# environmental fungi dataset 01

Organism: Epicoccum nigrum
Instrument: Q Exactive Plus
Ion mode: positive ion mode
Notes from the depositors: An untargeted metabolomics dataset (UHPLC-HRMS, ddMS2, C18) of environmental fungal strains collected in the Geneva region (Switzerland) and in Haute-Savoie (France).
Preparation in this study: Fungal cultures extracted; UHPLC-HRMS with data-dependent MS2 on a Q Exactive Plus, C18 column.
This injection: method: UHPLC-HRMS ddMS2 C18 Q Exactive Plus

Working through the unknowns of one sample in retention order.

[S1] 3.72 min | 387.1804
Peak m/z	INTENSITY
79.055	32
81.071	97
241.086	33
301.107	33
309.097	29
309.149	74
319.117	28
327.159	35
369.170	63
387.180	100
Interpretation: Unknown.

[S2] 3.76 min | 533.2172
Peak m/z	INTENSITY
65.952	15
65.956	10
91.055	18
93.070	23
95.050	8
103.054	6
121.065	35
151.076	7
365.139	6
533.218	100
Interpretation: Fragments with one fitting formula: 121.065 C8H9O+, 103.054 C8H7+, 95.050 C6H7O+, 93.070 C7H9+, 91.055 C7H7+. Often a marker: 91.055 (benzyl or tropylium); isomers are possible.

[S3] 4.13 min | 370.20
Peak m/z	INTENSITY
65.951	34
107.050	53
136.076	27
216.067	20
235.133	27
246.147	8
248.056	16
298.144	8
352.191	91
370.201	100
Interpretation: Fragments with one fitting formula: 136.076 C8H10NO+, 107.050 C7H7O+. Often a marker: 136.076 (tyrosine immonium); isomers are possible.

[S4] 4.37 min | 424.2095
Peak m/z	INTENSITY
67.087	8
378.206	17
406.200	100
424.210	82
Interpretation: Unassigned.
